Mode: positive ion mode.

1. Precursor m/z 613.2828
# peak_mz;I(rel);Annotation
81.0697;11;C6H9+
91.0541;5;C7H7+
93.0697;7;C7H9+
95.0856;9;C7H11+
105.0699;8;C8H9+
107.0852;11;C8H11+
109.1012;5;C8H13+
119.0855;10;C9H11+
126.0219;67;C2H8NO3S+
131.0851;5;C10H11+
133.1012;8;C10H13+
135.1172;5;C10H15+
143.0856;6;C11H11+
145.1010;10;C11H13+
147.1167;7;C11H15+
157.1010;11;C12H13+
159.1167;13;C12H15+
169.1005;5;C13H13+
171.1168;7;C13H15+
173.1325;5;C13H17+
183.1164;11;C14H15+
185.1323;6;C14H17+
199.1482;15;C15H19+
208.0632;12;
209.1324;20;
211.1473;6;C16H19+
213.1638;12;C16H21+
227.1429;12;C16H19O+
227.1792;7;C17H23+
241.1949;6;C18H25+
319.2414;21;
337.2518;31;
462.2668;100;
480.2774;50;
498.2886;41;
516.2982;17;C26H46NO7S+ (loss of H3NO3S)
Ion formula C26H49N2O10S2+; adduct and structure open. Likely class: Steroids and steroid derivatives. Estimated probability 0.97. Retention 366 s.

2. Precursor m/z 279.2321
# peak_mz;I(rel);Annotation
55.0545;11;C4H7+
57.0701;7;C4H9+
67.0543;88;C5H7+
69.0698;10;C5H9+
79.0542;8;C6H7+
81.0699;92;C6H9+
93.0698;12;C7H9+
95.0856;80;C7H11+
107.0854;7;C8H11+
109.1009;25;C8H13+
123.1167;14;C9H15+
131.0850;5;C10H11+
133.1009;6;C10H13+
137.1323;14;C10H17+
149.0233;100;
149.1324;6;C11H17+
173.0517;11;
201.0461;60;
204.0435;5;
209.1530;6;C13H21O2+ (loss of C5H10)
219.0567;84;
279.2298;24;C18H31O2+ precursor
Ion formula C18H31O2+; adduct and structure open. Likely class: Fatty Acyls. Estimated probability 0.99. Retention 377 s.

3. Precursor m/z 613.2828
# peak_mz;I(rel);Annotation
67.0544;6;C5H7+
81.0699;11;C6H9+
91.0543;6;C7H7+
93.0698;9;C7H9+
95.0856;9;C7H11+
105.0699;12;C8H9+
107.0853;17;C8H11+
108.0112;7;C2H6NO2S+
109.1010;7;C8H13+
119.0855;9;C9H11+
126.0220;74;C2H8NO3S+
131.0855;9;C10H11+
133.1009;8;C10H13+
143.0855;8;C11H11+
145.1015;6;C11H13+
147.1172;6;C11H15+
157.1010;11;C12H13+
159.1170;12;C12H15+
169.1011;7;C13H13+
171.1169;10;C13H15+
183.1166;9;C14H15+
185.1326;11;C14H17+
199.1485;12;C15H19+
208.0637;14;C7H14NO4S+
209.1321;23;
211.1483;7;C16H19+
213.1638;12;C16H21+
227.1425;15;C16H19O+
227.1797;7;C17H23+
241.1954;7;C18H25+
319.2408;17;
337.2523;31;
462.2669;100;
480.2777;69;
498.2889;48;
516.2985;21;C26H46NO7S+ (loss of H3NO3S)
Ion formula C26H49N2O10S2+; adduct and structure open. Likely class: Steroids and steroid derivatives. Estimated probability 0.97. Retention 377 s.

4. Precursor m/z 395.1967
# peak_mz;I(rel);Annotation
55.0545;8;C4H7+
67.0544;11;C5H7+
69.0698;6;C5H9+
79.0542;15;C6H7+
81.0700;14;C6H9+
95.0858;8;C7H11+
105.0700;6;C8H9+
107.0492;75;C7H7O+
152.0710;9;C8H10NO2+
174.0916;8;C11H12NO+
198.0909;7;C13H12NO+
201.1388;8;C13H17N2+
213.1025;7;C13H13N2O+
228.1221;8;C11H18NO4+
229.1336;67;C14H17N2O+
271.1192;12;
272.1265;13;
273.1241;10;C15H17N2O3+
277.2166;9;
288.1464;21;C16H20N2O3+•
289.1541;92;C16H21N2O3+
395.1950;100;C23H27N2O4+ precursor
C23H27N2O4+; most likely C23H26N2O4 as [M+H]+. No structure assigned. Estimated probability 0.88. Retention 375 s.

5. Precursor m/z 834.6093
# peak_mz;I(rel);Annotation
79.0541;3;
81.0699;6;C6H9+
91.0543;3;
93.0698;6;C7H9+
95.0856;7;C7H11+
105.0699;7;C8H9+
107.0854;7;C8H11+
109.1012;5;C8H13+
119.0855;8;C9H11+
121.1013;4;
131.0854;3;
133.1014;6;C10H13+
135.1169;4;
145.1009;11;C11H13+
147.1167;8;C11H15+
157.1013;3;
159.1167;8;C12H15+
161.1326;4;C12H17+
171.1169;5;C13H15+
173.1324;4;C13H17+
185.1321;4;C14H17+
199.1476;7;C15H19+
213.1635;10;C16H21+
227.1434;4;C16H19O+
227.1795;4;
245.1534;6;C16H21O2+
247.1689;3;
254.2041;4;
259.1690;3;
261.1859;4;C17H25O2+
319.2416;4;C24H31+
337.2534;4;C24H33O+
355.2627;100;C24H35O2+
373.2732;74;C24H37O3+
391.2816;5;
426.3218;21;C24H44NO5+
Tentatively cholic acid, CC(CCC(=O)O)C1CCC2C3C(O)CC4CC(O)CCC4(C)C3CC(O)C12C (C24H40O5, [2M+NH4]+). Likely class: Steroids and steroid derivatives. This ion alone may not settle the call. Estimated probability 0.53. Retention 375 s.

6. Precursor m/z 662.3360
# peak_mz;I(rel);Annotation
67.0543;4;C5H7+
79.0540;3;
81.0699;7;C6H9+
85.0647;5;C5H9O+
91.0542;8;C7H7+
93.0699;6;C7H9+
95.0855;7;C7H11+
105.0699;7;C8H9+
107.0856;6;C8H11+
108.0115;8;C2H6NO2S+
109.1013;3;
119.0492;14;C8H7O+
119.0857;7;C9H11+
121.1012;4;C9H13+
126.0220;100;C2H8NO3S+
131.0857;4;C10H11+
133.1013;5;C10H13+
135.1169;3;
143.0853;3;
145.1012;6;C11H13+
147.0441;50;C9H7O2+
147.1171;7;C11H15+
157.1012;5;C12H13+
159.1169;11;C12H15+
161.1325;6;C12H17+
173.1327;4;C13H17+
175.1121;3;
185.1321;4;
199.1484;4;C15H19+
208.0633;4;
213.1638;3;
319.2417;7;C24H31+
337.2519;15;C24H33O+
355.2621;8;C24H35O2+
462.2668;32;C26H40NO4S+
480.2775;36;C26H42NO5S+
C35H52NO9S+; most likely C35H51NO9S as [M+H]+. No structure assigned. Likely class: Steroids and steroid derivatives. Estimated probability 0.87. Retention 374 s.

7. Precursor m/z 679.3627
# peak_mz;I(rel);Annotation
67.0543;3;
79.0540;4;
81.0700;5;C6H9+
85.0648;6;C5H9O+
91.0542;7;C7H7+
93.0700;5;C7H9+
95.0856;4;C7H11+
105.0698;6;C8H9+
107.0854;5;C8H11+
108.0114;6;C2H6NO2S+
109.1010;5;C8H13+
119.0491;12;C8H7O+
119.0853;6;C9H11+
121.1017;3;
126.0220;100;C2H8NO3S+
131.0858;4;C10H11+
133.1012;6;C10H13+
145.1013;5;C11H13+
147.0441;57;C9H7O2+
147.1168;8;C11H15+
159.1168;9;C12H15+
161.1327;6;C12H17+
171.1169;4;C13H15+
177.1278;3;
185.1322;6;C14H17+
199.1481;4;
208.0640;3;
209.1321;3;
213.1621;3;
314.1407;3;
319.2430;6;C24H31+
337.2520;12;
355.2624;6;C24H35O2+
462.2665;34;C26H40NO4S+
480.2776;55;C26H42NO5S+
498.2898;5;C26H44NO6S+
C35H55N2O9S+; most likely C35H51NO9S as [M+NH4]+. No structure assigned. Likely class: Steroids and steroid derivatives. Estimated probability 0.87. Retention 378 s.
Chance of each structure for C35H51NO9S [M+NH4]+: CC(CCC(=O)NCCS(=O)(=O)O)C1CCC2C3C(O)C(O)C4CC(OC(=O)C=Cc5ccc(O)cc5)CCC4(C)C3CCC12C (in silico): 0.11; other: 0.89

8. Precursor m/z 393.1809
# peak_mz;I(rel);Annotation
55.0181;2;
67.0545;3;C5H7+
79.0541;7;C6H7+
81.0700;4;C6H9+
82.1094;3;
95.0856;3;C7H11+
99.0807;3;C6H11O+
105.0698;3;C8H9+
107.0492;53;C7H7O+
107.0855;3;C8H11+
121.0283;7;C7H5O2+
127.1231;3;C7H15N2+
134.8489;4;
143.1042;3;
198.0903;3;
211.0858;7;C13H11N2O+
227.1180;37;C14H15N2O+
243.1486;8;C15H19N2O+
245.1290;5;C14H17N2O2+
269.1288;5;C16H17N2O2+
271.1079;5;C15H15N2O3+
286.1308;7;C16H18N2O3+•
287.0551;8;
287.1389;58;C16H19N2O3+
299.0550;62;
299.0891;4;
299.1383;4;C17H19N2O3+ (loss of C6H6O)
333.1584;5;
393.1800;100;C23H25N2O4+ precursor
Best ion formula, uncertain: C23H25N2O4+. This scan alone may not settle the call. Estimated probability 0.74. Retention 371 s.

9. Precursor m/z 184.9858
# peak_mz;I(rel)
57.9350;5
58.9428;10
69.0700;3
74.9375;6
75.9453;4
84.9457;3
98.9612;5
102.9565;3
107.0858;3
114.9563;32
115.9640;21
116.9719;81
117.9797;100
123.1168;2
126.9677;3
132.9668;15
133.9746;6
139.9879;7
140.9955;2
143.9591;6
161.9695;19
Likely inorganic or metal-containing ion. Estimated probability 0.80. Retention 378 s.

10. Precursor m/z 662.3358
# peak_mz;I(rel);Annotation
67.0543;5;C5H7+
79.0543;4;C6H7+
81.0699;7;C6H9+
85.0649;5;C5H9O+
91.0542;8;C7H7+
93.0699;7;C7H9+
95.0854;7;C7H11+
105.0699;7;C8H9+
107.0855;5;C8H11+
108.0113;8;C2H6NO2S+
109.1011;4;
119.0492;14;C8H7O+
119.0854;7;C9H11+
121.1013;5;C9H13+
126.0219;100;C2H8NO3S+
131.0852;5;C10H11+
133.1011;6;C10H13+
143.0858;4;C11H11+
145.1015;7;C11H13+
147.0440;52;C9H7O2+
147.1169;7;C11H15+
157.1012;4;
159.1168;10;C12H15+
161.1325;7;C12H17+
171.1164;3;
173.1323;5;C13H17+
185.1325;5;C14H17+
199.1478;5;C15H19+
209.1323;3;
213.1635;4;
319.2422;7;C24H31+
337.2523;13;C24H33O+
355.2631;9;C24H35O2+
462.2665;31;C26H40NO4S+
480.2772;30;C26H42NO5S+
498.2880;3;
C35H52NO9S+; most likely C35H51NO9S as [M+H]+. No structure assigned. Likely class: Steroids and steroid derivatives. Estimated probability 0.87. Retention 377 s.

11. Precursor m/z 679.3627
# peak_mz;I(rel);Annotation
67.0544;3;
79.0542;3;
81.0700;7;C6H9+
85.0648;5;C5H9O+
91.0541;7;C7H7+
93.0701;5;C7H9+
95.0856;6;C7H11+
105.0699;10;C8H9+
107.0857;8;C8H11+
108.0115;8;C2H6NO2S+
119.0492;12;C8H7O+
119.0855;8;C9H11+
121.1014;5;C9H13+
126.0220;100;C2H8NO3S+
131.0858;5;C10H11+
133.1012;5;C10H13+
143.0856;3;
145.1015;6;C11H13+
147.0441;55;C9H7O2+
147.1171;8;C11H15+
157.1013;4;
159.1170;10;C12H15+
161.1327;7;C12H17+
171.1168;3;
173.1326;4;
175.1485;3;
185.1326;4;C14H17+
199.1472;5;
208.0637;4;C7H14NO4S+
213.1634;4;
319.2407;6;C16H35N2O2S+
337.2516;15;
355.2620;6;C24H35O2+
462.2671;35;C26H40NO4S+
480.2775;55;C26H42NO5S+
498.2884;4;C26H44NO6S+
C35H55N2O9S+; most likely C35H51NO9S as [M+NH4]+. No structure assigned. Likely class: Steroids and steroid derivatives. Estimated probability 0.87. Retention 374 s.
Chance of each structure for C35H51NO9S [M+NH4]+: CC(CCC(=O)NCCS(=O)(=O)O)C1CCC2C3C(O)C(O)C4CC(OC(=O)C=Cc5ccc(O)cc5)CCC4(C)C3CCC12C (in silico): 0.11; other: 0.89

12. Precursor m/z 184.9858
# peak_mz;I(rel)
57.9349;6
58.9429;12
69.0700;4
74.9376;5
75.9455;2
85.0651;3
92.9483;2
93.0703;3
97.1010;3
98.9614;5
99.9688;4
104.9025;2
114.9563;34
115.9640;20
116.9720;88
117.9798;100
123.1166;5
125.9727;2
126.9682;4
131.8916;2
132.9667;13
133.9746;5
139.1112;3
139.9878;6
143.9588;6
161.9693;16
Likely inorganic or metal-containing ion. Estimated probability 0.80. Retention 374 s.

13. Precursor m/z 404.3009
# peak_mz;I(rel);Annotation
55.0545;17;C4H7+
57.0337;8;C3H5O+
67.0542;25;C5H7+
69.0335;14;C4H5O+
71.0492;12;C4H7O+
71.0856;16;C5H11+
79.0544;12;C6H7+
81.0335;8;C5H5O+
81.0698;19;C6H9+
83.0492;9;C5H7O+
83.0853;17;C6H11+
91.0543;13;C7H7+
93.0697;35;C7H9+
95.0492;6;C6H7O+
95.0854;17;C7H11+
97.0646;9;C6H9O+
97.1011;21;C7H13+
99.0803;21;C6H11O+
105.0699;100;C8H9+
107.0856;12;C8H11+
109.1013;13;C8H13+
111.0442;9;C6H7O2+
113.0597;7;C6H9O2+
121.0648;49;C8H9O+
121.1005;7;C9H13+
123.0809;8;C8H11O+
125.0961;8;C8H13O+
135.1165;7;C10H15+
173.1177;7;C9H17O3+
175.1479;7;C13H19+
189.1114;11;C9H17O4+
227.1279;22;
249.2214;7;
277.2160;24;C18H29O2+
351.2528;49;C21H35O4+ (loss of 2 H2O + NH3)
369.2619;9;
C21H42NO6+; most likely C21H38O6 as [M+NH4]+. No structure assigned. Estimated probability 0.90. Retention 377 s.

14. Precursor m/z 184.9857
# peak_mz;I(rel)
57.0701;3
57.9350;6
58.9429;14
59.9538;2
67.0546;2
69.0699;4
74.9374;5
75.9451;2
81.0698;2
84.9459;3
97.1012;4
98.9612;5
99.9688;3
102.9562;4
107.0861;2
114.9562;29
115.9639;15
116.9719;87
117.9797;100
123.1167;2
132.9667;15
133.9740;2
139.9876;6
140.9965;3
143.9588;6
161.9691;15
Likely inorganic or metal-containing ion. Estimated probability 0.80. Retention 369 s.

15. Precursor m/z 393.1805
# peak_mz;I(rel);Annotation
79.0543;12;C6H7+
81.0698;9;C6H9+
107.0492;60;C7H7O+
110.8476;6;
119.9902;6;
135.0817;6;
145.1016;6;C11H13+
169.0998;5;
199.1226;7;C13H15N2+
205.9551;5;
211.0867;19;C13H11N2O+
212.0917;11;C10H14NO4+
227.1177;41;C14H15N2O+
269.1272;6;
271.1074;8;C15H15N2O3+
286.1310;6;
287.0556;7;
287.1394;64;C16H19N2O3+
299.0551;34;
386.2523;5;
393.1794;100;C23H25N2O4+ precursor
Best ion formula, uncertain: C23H25N2O4+. This scan alone may not settle the call. Estimated probability 0.71. Retention 375 s.

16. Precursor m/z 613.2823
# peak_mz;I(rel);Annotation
81.0701;14;C6H9+
91.0541;6;C7H7+
93.0699;6;C7H9+
95.0855;9;C7H11+
105.0700;9;C8H9+
107.0855;9;C8H11+
109.1011;6;C8H13+
119.0855;9;C9H11+
121.1009;6;C9H13+
126.0219;77;C2H8NO3S+
131.0854;8;C10H11+
133.1008;8;C10H13+
143.0855;7;C11H11+
145.1009;10;C11H13+
157.1011;12;C12H13+
159.1169;14;C12H15+
171.1167;11;C13H15+
173.1329;6;C13H17+
183.1164;6;C14H15+
185.1321;12;C14H17+
187.1486;6;C14H19+
197.1321;7;C15H17+
199.1476;15;C15H19+
208.0634;11;C7H14NO4S+
209.1324;23;
213.1638;13;C16H21+
225.1634;7;C17H21+
227.1434;17;C16H19O+
227.1781;6;
319.2404;17;C16H35N2O2S+
337.2519;40;
462.2666;100;
480.2776;62;
498.2883;47;
516.2974;16;C26H46NO7S+ (loss of H3NO3S)
533.3245;6;C26H49N2O7S+ (loss of SO3)
Ion formula C26H49N2O10S2+; adduct and structure open. Likely class: Steroids and steroid derivatives. Estimated probability 0.97. Retention 373 s.

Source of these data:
Species: Mus musculus
Instrument: Q Exactive
Dataset: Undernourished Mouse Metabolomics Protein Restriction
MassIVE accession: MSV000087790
